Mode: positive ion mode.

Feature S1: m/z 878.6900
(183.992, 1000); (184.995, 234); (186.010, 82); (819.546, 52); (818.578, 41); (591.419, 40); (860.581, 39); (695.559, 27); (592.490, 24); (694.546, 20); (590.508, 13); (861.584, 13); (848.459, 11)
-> Tentative composition C52H95NO7P+. What was isolated is the M+2 isotope of that ion. Retention time: 23.0 min.

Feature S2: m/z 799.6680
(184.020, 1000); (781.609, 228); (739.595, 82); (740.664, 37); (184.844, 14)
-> Tentative composition C46H92N2O6P+. This scan alone may not settle the call. Retention time: 23.1 min.

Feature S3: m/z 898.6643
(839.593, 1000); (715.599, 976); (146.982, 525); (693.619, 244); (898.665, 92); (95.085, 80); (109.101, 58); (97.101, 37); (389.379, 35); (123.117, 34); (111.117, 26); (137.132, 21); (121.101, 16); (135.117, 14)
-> Precursor loses C3H9N to 839.593. Assigned ions: 839.593 C49H85NaO7P+, 693.619 C47H81O3+, 146.982 C2H5NaO4P+, 95.085 C7H11+. Tentatively the lipid PC O-44:6 (C52H94NO7P, [M+Na]+). Retention time: 23.1 min.

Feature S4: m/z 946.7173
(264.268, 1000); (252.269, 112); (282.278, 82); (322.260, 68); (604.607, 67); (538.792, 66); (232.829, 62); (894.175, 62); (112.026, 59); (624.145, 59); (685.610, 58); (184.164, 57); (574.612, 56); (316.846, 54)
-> Likely formula C52H99NO13 ([M+H]+, ion C52H100NO13+). Class: Sphingolipids. This scan alone may not settle the call. Retention time: 23.1 min.

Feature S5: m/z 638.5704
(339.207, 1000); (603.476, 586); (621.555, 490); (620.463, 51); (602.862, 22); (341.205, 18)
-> Ion formula C39H76NO5+; adduct and structure open. This scan alone may not settle the call. Some main peaks are unassigned, so the spectrum may be mixed. Retention time: 23.3 min.

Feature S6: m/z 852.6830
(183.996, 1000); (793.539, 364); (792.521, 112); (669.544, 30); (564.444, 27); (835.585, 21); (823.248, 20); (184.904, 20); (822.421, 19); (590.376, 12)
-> Tentative composition C50H95NO7P+. This scan alone may not settle the call. Retention time: 23.4 min.

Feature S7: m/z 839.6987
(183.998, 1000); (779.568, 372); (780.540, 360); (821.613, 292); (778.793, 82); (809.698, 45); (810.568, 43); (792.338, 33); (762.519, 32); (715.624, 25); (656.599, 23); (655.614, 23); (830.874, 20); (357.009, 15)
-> Tentative composition C49H96N2O6P+. This scan alone may not settle the call. Some main peaks are unassigned, so the spectrum may be mixed. Retention time: 23.4 min.

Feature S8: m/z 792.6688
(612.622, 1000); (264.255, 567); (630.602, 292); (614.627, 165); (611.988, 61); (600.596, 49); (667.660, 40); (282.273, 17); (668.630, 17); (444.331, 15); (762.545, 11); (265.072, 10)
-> Probably HexCer 42:2;O2, C48H91NO8, as [M+H-H2O]+. This scan alone may not settle the call. Retention time: 23.5 min.

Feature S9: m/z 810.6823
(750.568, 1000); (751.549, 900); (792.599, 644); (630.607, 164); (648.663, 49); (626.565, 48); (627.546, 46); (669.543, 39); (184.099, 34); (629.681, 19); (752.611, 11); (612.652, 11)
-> Tentative composition C48H92NO8+. This scan alone may not settle the call. Some main peaks are unassigned, so the spectrum may be mixed. Retention time: 23.5 min.

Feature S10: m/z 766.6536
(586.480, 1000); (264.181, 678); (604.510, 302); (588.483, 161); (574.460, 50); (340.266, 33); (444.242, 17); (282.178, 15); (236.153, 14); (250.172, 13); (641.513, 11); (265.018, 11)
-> Likely formula C46H89NO8 ([M+H-H2O]+, ion C46H88NO7+). This scan alone may not settle the call. Retention time: 23.5 min.

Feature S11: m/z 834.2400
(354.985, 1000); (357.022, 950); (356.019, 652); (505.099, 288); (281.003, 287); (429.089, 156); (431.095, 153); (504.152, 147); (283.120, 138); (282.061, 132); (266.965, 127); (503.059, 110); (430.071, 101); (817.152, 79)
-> Likely siloxane background ion. This scan alone may not settle the call. Retention time: 23.5 min.

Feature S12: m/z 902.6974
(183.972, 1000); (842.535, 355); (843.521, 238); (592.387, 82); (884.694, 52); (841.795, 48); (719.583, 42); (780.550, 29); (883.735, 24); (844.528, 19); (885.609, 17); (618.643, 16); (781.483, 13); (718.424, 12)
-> Tentative composition C54H97NO7P+. This scan alone may not settle the call. Some main peaks are unassigned, so the spectrum may be mixed. Retention time: 23.6 min.

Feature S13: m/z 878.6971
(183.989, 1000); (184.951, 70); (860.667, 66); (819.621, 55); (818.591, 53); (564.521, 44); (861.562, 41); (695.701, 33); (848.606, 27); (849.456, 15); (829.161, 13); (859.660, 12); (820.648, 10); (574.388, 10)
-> Tentative composition C52H97NO7P+. This scan alone may not settle the call. Retention time: 23.6 min.

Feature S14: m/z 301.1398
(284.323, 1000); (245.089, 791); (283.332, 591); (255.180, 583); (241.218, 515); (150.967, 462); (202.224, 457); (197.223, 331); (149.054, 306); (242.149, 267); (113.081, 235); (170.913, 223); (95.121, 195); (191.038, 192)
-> Ion formula C16H22NaO4+; adduct and structure open. This ion alone may not settle the call. Retention time: 23.6 min.

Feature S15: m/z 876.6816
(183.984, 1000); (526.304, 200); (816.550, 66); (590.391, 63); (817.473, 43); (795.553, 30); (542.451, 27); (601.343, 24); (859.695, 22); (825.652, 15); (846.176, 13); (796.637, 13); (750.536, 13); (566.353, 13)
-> Tentative composition C52H95NO7P+. This scan alone may not settle the call. Some main peaks are unassigned, so the spectrum may be mixed. Retention time: 23.7 min.

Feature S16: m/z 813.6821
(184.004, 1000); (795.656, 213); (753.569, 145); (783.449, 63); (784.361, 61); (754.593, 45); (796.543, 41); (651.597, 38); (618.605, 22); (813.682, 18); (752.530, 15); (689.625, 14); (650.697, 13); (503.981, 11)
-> Tentative composition C47H94N2O6P+. This scan alone may not settle the call. Retention time: 23.7 min.

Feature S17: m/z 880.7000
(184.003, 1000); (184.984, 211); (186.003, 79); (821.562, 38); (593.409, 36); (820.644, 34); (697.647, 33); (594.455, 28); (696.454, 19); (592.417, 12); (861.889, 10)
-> Tentatively the lipid PC O-44:5 (C52H96NO7P, [M+H]+). What was isolated is the M+2 isotope of that ion. Retention time: 23.9 min.

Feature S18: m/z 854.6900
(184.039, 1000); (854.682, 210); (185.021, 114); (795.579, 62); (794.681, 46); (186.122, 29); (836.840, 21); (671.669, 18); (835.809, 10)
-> Tentatively the lipid PC O-42:4 (C50H94NO7P, [M+H]+). What was isolated is the M+2 isotope of that ion. Retention time: 24.0 min.

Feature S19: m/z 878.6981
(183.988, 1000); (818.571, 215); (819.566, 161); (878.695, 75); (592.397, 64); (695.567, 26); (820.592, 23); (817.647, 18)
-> Tentative composition C52H97NO7P+. This scan alone may not settle the call. Retention time: 24.0 min.

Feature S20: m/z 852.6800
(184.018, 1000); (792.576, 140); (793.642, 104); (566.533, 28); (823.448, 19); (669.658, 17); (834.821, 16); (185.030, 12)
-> Tentative composition C50H95NO7P+. This scan alone may not settle the call. Some main peaks are unassigned, so the spectrum may be mixed. Retention time: 24.1 min.

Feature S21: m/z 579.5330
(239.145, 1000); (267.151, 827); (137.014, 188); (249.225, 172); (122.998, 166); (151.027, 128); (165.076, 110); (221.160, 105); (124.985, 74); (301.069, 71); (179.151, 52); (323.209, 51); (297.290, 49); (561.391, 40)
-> Ion formula C37H71O4+; adduct and structure open. This scan alone may not settle the call. Retention time: 24.1 min.

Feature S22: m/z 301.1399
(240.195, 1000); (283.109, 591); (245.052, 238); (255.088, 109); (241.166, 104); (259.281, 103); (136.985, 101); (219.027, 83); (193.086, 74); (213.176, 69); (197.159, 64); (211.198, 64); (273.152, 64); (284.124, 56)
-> Ion formula C16H22NaO4+; adduct and structure open. This ion alone may not settle the call. Retention time: 24.1 min.

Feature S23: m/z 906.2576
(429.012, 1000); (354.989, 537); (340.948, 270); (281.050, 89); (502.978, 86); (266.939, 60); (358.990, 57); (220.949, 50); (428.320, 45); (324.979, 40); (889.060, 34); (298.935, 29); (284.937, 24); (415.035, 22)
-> Likely siloxane background ion. This scan alone may not settle the call. Retention time: 24.1 min.

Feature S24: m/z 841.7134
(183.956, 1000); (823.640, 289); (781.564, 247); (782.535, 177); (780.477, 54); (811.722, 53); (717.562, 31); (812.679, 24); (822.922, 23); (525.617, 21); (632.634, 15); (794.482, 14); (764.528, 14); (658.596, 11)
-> Ion formula C49H98N2O6P+; adduct and structure open. This scan alone may not settle the call. Retention time: 24.2 min.

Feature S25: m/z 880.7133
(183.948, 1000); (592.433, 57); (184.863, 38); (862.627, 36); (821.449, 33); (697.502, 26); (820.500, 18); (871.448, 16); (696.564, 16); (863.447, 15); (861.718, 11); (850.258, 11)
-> Tentative composition C52H99NO7P+. This scan alone may not settle the call. Some main peaks are unassigned, so the spectrum may be mixed. Retention time: 24.3 min.

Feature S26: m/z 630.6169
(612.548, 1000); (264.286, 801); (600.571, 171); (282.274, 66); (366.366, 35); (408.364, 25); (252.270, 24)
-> Tentative composition C42H80NO2+. Some main peaks are unassigned, so the spectrum may be mixed. Retention time: 24.4 min.

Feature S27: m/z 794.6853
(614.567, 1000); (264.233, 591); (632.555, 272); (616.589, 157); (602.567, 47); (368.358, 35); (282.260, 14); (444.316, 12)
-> Ion formula C48H92NO7+; adduct and structure open. This scan alone may not settle the call. Retention time: 24.4 min.

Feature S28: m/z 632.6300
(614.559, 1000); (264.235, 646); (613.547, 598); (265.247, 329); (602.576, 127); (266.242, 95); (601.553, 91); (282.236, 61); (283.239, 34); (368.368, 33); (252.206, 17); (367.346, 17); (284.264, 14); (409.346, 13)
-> Ion formula C42H82NO2+; adduct and structure open. This scan alone may not settle the call. Some main peaks are unassigned, so the spectrum may be mixed. Retention time: 24.4 min.

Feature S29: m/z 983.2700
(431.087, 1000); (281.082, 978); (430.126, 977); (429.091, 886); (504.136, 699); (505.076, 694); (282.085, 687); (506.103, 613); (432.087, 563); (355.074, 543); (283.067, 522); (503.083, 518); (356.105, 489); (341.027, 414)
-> Likely siloxane background ion. This scan alone may not settle the call. Retention time: 24.5 min.

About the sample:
Source: Homo sapiens
Acquired on: LTQ Velos ETD
Study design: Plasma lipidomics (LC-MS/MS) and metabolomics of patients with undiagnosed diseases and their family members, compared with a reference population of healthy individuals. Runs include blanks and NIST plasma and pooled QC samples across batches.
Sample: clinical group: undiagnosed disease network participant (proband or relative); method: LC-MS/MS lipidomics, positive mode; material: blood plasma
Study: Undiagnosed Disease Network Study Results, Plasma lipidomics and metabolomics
